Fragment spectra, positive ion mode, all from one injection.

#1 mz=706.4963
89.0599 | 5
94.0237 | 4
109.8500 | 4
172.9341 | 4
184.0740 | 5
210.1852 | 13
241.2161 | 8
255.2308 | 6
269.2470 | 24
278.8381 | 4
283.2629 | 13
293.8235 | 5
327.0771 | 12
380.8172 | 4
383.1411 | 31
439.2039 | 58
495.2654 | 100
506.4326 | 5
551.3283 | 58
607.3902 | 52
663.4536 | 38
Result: Small ions: 89.0599 C4H9O2+. Formula candidates: C44H69NO4P+ (84% of fragment height). It comes off at 11.9 min.

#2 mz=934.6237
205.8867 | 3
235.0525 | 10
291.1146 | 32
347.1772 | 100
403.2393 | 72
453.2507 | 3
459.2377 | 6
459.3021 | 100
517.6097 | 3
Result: [2M+NH4]+ of C28H43O3P; best candidate, uncertain: bis(2,4-ditert-butylphenyl) hydrogen phosphite, CC(C)(C)c1ccc(OP(O)Oc2ccc(C(C)(C)C)cc2C(C)(C)C)c(C(C)(C)C)c1. Class: Benzene and substituted derivatives. This ion alone may not settle the call. (p = 0.53). It comes off at 12.0 min.

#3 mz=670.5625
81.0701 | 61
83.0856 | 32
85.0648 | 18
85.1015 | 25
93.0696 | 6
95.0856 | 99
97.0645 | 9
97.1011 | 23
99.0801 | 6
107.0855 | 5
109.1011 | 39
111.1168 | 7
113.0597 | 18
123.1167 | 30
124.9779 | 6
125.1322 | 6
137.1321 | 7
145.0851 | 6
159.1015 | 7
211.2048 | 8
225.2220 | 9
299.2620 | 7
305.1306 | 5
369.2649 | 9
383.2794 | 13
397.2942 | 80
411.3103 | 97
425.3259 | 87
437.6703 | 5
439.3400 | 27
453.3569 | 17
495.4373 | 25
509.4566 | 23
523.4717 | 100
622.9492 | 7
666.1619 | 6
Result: Fragments: 523.4717 C33H63O4+, 411.3103 C24H43O5+, 95.0856 C7H11+. Tentative composition C39H76NO7+. It comes off at 12.0 min.

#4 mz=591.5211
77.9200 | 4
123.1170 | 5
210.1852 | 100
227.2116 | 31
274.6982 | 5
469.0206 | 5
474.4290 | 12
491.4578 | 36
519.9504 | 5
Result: Peaks explained: 491.4578 C31H59N2O2+, 227.2116 C13H27N2O+, 210.1852 C13H24NO+. Tentative composition C35H67N4O3+. (p = 0.57). It comes off at 12.0 min.

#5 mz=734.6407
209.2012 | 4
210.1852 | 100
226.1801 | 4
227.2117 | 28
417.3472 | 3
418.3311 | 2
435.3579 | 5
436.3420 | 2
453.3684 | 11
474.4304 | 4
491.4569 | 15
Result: Formula candidates: C44H84N3O5+ (100% of fragment height). It comes off at 12.1 min.

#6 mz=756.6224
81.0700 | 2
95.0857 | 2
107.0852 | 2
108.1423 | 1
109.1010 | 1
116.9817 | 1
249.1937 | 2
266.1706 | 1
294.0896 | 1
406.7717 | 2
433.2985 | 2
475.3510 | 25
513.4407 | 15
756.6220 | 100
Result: Small ions: 109.1010 C8H13+, 107.0852 C8H11+, 95.0857 C7H11+, 81.0700 C6H9+. It comes off at 12.1 min.

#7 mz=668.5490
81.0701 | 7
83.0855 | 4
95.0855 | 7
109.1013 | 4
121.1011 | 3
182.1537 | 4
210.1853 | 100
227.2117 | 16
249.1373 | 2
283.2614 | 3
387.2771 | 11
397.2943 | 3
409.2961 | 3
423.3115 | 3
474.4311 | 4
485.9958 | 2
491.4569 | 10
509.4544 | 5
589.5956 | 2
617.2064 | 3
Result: Small ions: 95.0855 C7H11+, 81.0701 C6H9+. It comes off at 12.1 min.

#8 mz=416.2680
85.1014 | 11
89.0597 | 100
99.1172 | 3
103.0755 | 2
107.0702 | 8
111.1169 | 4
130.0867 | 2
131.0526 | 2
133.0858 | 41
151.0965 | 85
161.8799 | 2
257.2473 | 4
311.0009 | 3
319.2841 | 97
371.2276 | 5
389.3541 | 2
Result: Peaks explained: 319.2841 C18H39O4+, 151.0965 C6H15O4+, 89.0597 C4H9O2+. Tentatively 2-[2-(2-dodecoxyethoxy)ethoxy]ethyl hydrogen sulfate, CCCCCCCCCCCCOCCOCCOCCOS(=O)(=O)O or a related isomer (C18H38O7S, [M+NH4]+). (p = 0.70). It comes off at 12.1 min.
Candidates for C18H38O7S [M+NH4]+, with the chance of each: 2-[2-(2-dodecoxyethoxy)ethoxy]ethyl hydrogen sulfate, CCCCCCCCCCCCOCCOCCOCCOS(=O)(=O)O (0.70); other (0.30)

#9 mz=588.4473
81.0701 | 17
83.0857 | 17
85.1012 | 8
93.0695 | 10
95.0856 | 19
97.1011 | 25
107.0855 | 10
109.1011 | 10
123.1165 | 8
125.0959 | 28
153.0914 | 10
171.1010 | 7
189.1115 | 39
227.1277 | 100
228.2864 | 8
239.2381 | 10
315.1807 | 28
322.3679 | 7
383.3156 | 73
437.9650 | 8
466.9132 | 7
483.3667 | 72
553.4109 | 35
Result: Precursor loses H2O + NH3 to 553.4109. Tentative composition C32H62NO8+. It comes off at 12.1 min.

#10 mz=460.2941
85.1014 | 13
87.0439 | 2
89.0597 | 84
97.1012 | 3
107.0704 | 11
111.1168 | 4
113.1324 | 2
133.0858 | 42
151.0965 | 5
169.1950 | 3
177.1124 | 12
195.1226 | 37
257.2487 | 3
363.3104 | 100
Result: [M+NH4]+ of C20H42O8S; probably CCCCCCCCCCCCOCCOCCOCCOCCOS(=O)(=O)O or a near isomer. Class: Organic sulfuric acids and derivatives. (p = 0.75). It comes off at 12.2 min.
Candidates for C20H42O8S [M+NH4]+, with the chance of each: CCCCCCCCCCCCOCCOCCOCCOCCOS(=O)(=O)O (0.75); other (0.25)

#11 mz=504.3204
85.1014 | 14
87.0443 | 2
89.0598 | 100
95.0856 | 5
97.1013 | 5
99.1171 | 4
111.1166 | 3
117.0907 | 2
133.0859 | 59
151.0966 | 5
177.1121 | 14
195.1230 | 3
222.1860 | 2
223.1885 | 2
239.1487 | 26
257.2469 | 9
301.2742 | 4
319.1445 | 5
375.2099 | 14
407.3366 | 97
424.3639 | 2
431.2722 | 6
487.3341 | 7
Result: Fragments: 407.3366 C22H47O6+, 239.1487 C10H23O6+, 133.0859 C6H13O3+, 89.0598 C4H9O2+. [M+NH4]+ of C22H46O9S; probably C12-alkyl-5-ethoxy-sulfate, CCCCCCCCCCCCOCCOCCOCCOCCOCCOS(=O)(=O)O or a near isomer. Class: Organic sulfuric acids and derivatives. (p = 0.73). It comes off at 12.2 min.
Candidates for C22H46O9S [M+NH4]+, with the chance of each: C12-alkyl-5-ethoxy-sulfate, CCCCCCCCCCCCOCCOCCOCCOCCOCCOS(=O)(=O)O (0.73); other (0.27)

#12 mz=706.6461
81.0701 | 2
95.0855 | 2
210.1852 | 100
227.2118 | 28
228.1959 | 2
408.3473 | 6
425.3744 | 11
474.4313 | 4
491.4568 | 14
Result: Formula candidates: C43H84N3O4+ (98% of fragment height). It comes off at 12.2 min.

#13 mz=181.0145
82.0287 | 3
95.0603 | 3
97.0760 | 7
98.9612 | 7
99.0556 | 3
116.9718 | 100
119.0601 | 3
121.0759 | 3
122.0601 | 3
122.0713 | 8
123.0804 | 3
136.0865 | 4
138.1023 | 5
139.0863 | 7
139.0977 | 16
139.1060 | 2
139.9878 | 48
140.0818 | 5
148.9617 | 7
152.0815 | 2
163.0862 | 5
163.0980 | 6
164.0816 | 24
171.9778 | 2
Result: Not annotated. It comes off at 12.2 min.

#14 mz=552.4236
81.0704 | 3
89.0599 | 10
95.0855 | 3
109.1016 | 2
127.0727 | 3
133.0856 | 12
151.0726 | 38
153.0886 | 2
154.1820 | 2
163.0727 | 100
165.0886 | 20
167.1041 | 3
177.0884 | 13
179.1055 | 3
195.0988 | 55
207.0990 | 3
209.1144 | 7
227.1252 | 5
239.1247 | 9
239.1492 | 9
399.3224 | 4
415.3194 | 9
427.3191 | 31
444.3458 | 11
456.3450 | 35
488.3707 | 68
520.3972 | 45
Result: Precursor loses CH4O to 520.3972. Small ions: 133.0856 C6H13O3+, 89.0599 C4H9O2+. It comes off at 12.3 min.

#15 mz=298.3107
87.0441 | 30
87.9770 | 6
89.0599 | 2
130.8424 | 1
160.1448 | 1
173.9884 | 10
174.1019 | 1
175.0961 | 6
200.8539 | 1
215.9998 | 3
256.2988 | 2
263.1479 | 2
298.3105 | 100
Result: The ion is C19H40NO+. It comes off at 12.3 min.

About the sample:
Acquired on: Q Exactive
Run type: blank
Method: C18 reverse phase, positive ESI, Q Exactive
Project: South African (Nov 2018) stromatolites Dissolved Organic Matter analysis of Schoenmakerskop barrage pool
